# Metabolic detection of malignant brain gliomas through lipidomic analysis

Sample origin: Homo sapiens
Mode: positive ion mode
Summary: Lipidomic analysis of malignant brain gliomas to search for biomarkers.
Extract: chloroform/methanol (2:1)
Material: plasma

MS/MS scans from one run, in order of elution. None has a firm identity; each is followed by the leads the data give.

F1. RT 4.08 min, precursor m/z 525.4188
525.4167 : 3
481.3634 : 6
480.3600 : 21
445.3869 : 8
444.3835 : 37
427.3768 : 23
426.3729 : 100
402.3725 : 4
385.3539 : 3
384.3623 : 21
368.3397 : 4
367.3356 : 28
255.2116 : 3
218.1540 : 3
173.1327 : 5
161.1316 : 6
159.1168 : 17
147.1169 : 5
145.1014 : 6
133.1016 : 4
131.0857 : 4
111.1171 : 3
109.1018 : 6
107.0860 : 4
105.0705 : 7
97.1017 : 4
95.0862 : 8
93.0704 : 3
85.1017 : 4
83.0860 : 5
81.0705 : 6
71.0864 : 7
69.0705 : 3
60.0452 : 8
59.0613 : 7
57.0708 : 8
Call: Low-mass fragments fit 173.1327 C13H17+, 159.1168 C12H15+, 145.1014 C11H13+, 109.1018 C8H13+, 105.0705 C8H9+, 95.0862 C7H11+, 83.0860 C6H11+, 81.0705 C6H9+, 71.0864 C5H11+, 60.0452 C2H6NO+, 59.0613 C2H7N2+, 57.0708 C4H9+.

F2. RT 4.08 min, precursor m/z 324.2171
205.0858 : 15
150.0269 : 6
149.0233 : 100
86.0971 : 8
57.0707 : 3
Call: [M+NH4]+ of C18H26O4; a weak lead is 2-O-(3-methylbutyl) 1-O-pentyl benzene-1,2-dicarboxylate, CCCCCOC(=O)c1ccccc1C(=O)OCCC(C)C or something close to it.
Peak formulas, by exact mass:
149.0233: C8H5O3+

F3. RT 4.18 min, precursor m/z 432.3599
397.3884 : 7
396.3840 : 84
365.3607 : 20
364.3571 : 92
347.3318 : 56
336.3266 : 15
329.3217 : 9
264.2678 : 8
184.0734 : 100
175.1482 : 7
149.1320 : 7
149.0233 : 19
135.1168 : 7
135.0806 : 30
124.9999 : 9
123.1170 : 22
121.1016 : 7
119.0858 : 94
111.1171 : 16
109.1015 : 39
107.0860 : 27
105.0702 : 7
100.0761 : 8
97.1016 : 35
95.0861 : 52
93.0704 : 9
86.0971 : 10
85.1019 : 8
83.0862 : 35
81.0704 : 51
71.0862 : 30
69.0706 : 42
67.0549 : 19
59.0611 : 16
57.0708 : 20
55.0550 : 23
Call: Losses from the precursor: HCl to 396.3840. Low-mass fragments fit 135.1168 C10H15+, 123.1170 C9H15+, 121.1016 C9H13+, 119.0858 C9H11+, 111.1171 C8H15+, 109.1015 C8H13+, 107.0860 C8H11+, 105.0702 C8H9+, 97.1016 C7H13+, 95.0861 C7H11+, 93.0704 C7H9+, 86.0971 C5H12N+, 85.1019 C6H13+, 83.0862 C6H11+, 81.0704 C6H9+, 71.0862 C5H11+, 69.0706 C5H9+, 67.0549 C5H7+, 59.0611 C2H7N2+, 57.0708 C4H9+, 55.0550 C4H7+.

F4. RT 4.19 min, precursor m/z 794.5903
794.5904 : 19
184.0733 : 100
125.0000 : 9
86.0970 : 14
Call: Tentatively the lipid PC O-34:1;O3 (C42H84NO10P, [M+H]+).
Peak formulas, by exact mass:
86.0970: C5H12N+
125.0000: C2H6O4P+
794.5904: C42H85NO10P+ precursor

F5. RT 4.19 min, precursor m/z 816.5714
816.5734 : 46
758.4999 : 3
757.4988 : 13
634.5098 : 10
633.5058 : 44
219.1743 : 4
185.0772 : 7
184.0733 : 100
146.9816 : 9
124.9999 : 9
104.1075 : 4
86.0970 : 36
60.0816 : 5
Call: Probably PC 36:3;O2, C44H82NO10P, as [M+H]+.
Peak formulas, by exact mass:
60.0816: C3H10N+
86.0970: C5H12N+
124.9999: C2H6O4P+
757.4988: C41H74O10P+
816.5734: C44H83NO10P+ precursor

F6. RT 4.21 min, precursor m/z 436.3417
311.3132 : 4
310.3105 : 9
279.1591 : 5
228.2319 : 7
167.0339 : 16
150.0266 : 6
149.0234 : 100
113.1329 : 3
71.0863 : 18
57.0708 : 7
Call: Ion C26H46NO4+, likely [M+NH4]+ of C26H42O4; structure open. Class: Benzene and substituted derivatives.
Peak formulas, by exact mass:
57.0708: C4H9+
71.0863: C5H11+
149.0234: C8H5O3+
167.0339: C8H7O4+
228.2319: C14H30NO+
279.1591: C16H23O4+
310.3105: C20H40NO+
Possible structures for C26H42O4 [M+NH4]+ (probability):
0.11 Dinonyl phthalate, CCCCCCCCCOC(=O)c1ccccc1C(=O)OCCCCCCCCC
0.05 Octyl decyl phthalate, CCCCCCCCCCOC(=O)c1ccccc1C(=O)OCCCCCCCC
0.04 1-O-heptyl 2-O-undecyl benzene-1,2-dicarboxylate, CCCCCCCCCCCOC(=O)c1ccccc1C(=O)OCCCCCCC
0.03 bis(2-ethylheptyl) benzene-1,2-dicarboxylate, CCCCCC(CC)COC(=O)c1ccccc1C(=O)OCC(CC)CCCCC
0.77 something else

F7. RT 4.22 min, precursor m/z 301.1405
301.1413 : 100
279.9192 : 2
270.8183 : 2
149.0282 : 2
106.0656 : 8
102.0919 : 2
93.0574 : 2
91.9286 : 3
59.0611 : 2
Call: Low-mass fragments fit 106.0656 C7H8N+, 59.0611 C2H7N2+.

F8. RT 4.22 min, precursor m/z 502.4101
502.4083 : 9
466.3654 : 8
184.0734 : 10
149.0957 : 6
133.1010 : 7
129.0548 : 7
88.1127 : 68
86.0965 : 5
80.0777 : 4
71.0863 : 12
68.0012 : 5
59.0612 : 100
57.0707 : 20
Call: Low-mass fragments fit 133.1010 C10H13+, 88.1127 C5H14N+, 86.0965 C5H12N+, 71.0863 C5H11+, 59.0612 C2H7N2+, 57.0707 C4H9+.

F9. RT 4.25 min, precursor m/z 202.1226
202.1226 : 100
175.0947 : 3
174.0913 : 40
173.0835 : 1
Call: [M+H]+ of C13H15NO; best candidate, uncertain: 6-ethoxy-2,4-dimethylquinoline, CCOc1ccc2nc(C)cc(C)c2c1.
Peak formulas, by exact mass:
174.0913: C11H12NO+
202.1226: C13H16NO+ precursor
Possible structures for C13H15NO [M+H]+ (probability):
0.67 6-ethoxy-2,4-dimethylquinoline, CCOc1ccc2nc(C)cc(C)c2c1
0.33 something else

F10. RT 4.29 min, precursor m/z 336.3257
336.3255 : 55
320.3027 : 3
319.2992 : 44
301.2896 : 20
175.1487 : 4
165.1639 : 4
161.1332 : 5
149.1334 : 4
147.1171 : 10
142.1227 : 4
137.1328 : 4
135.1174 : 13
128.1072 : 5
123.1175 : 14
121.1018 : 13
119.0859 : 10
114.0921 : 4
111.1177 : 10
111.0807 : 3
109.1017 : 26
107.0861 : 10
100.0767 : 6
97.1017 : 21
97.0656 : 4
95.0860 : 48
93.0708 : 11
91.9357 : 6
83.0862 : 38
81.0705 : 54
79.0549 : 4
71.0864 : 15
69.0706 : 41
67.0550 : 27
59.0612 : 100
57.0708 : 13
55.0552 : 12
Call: Ion formula probably C22H42NO+. The call may need more than this one scan.
Peak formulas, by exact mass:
55.0552: C4H7+
57.0708: C4H9+
67.0550: C5H7+
69.0706: C5H9+
71.0864: C5H11+
81.0705: C6H9+
83.0862: C6H11+
93.0708: C7H9+
95.0860: C7H11+
97.0656: C6H9O+
97.1017: C7H13+
100.0767: C5H10NO+
107.0861: C8H11+
109.1017: C8H13+
111.1177: C8H15+
114.0921: C6H12NO+
119.0859: C9H11+
121.1018: C9H13+
123.1175: C9H15+
128.1072: C7H14NO+
135.1174: C10H15+
137.1328: C10H17+
147.1171: C11H15+
161.1332: C12H17+
301.2896: C22H37+
319.2992: C22H39O+
336.3255: C22H42NO+ precursor

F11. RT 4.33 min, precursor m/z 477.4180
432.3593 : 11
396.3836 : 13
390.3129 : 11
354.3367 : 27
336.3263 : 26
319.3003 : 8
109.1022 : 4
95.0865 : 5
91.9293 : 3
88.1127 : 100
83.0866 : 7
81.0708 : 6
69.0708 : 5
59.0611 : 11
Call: Low-mass fragments fit 88.1127 C5H14N+, 83.0866 C6H11+, 81.0708 C6H9+, 59.0611 C2H7N2+.

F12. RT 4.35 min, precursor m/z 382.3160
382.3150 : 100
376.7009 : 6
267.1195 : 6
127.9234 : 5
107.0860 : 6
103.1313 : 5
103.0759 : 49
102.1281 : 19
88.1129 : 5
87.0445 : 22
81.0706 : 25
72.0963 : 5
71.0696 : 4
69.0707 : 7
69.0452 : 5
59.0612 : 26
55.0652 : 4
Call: Low-mass fragments fit 107.0860 C8H11+, 102.1281 C6H16N+, 88.1129 C5H14N+, 87.0445 C4H7O2+, 81.0706 C6H9+, 69.0707 C5H9+, 69.0452 C3H5N2+, 59.0612 C2H7N2+. Ranked ion formulas (unconfirmed): C20H40N5O2+, score 0.23.

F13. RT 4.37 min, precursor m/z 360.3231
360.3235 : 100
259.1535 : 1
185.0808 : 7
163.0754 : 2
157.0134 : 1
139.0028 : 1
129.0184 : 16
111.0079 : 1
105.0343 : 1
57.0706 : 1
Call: The ion is C22H43NNaO+. This ion alone may not settle the call.

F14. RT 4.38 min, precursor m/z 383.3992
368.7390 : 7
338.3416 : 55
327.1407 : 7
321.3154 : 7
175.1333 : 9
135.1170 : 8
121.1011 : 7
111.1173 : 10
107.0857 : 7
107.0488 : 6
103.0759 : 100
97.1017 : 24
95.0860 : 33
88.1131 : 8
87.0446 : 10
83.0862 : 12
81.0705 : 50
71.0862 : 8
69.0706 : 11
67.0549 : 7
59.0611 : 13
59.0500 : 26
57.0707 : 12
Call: Losses from the precursor: C2H7N to 338.3416. Low-mass fragments fit 135.1170 C10H15+, 121.1011 C9H13+, 111.1173 C8H15+, 107.0857 C8H11+, 97.1017 C7H13+, 95.0860 C7H11+, 88.1131 C5H14N+, 87.0446 C4H7O2+, 83.0862 C6H11+, 81.0705 C6H9+, 71.0862 C5H11+, 69.0706 C5H9+, 67.0549 C5H7+, 59.0611 C2H7N2+, 59.0500 C3H7O+, 57.0707 C4H9+.

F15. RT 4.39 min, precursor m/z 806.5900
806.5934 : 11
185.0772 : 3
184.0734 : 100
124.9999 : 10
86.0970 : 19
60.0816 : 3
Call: Tentatively the lipid PC 35:1;O2 (C43H84NO10P, [M+H]+).
Peak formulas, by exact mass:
86.0970: C5H12N+
124.9999: C2H6O4P+
806.5934: C43H85NO10P+ precursor
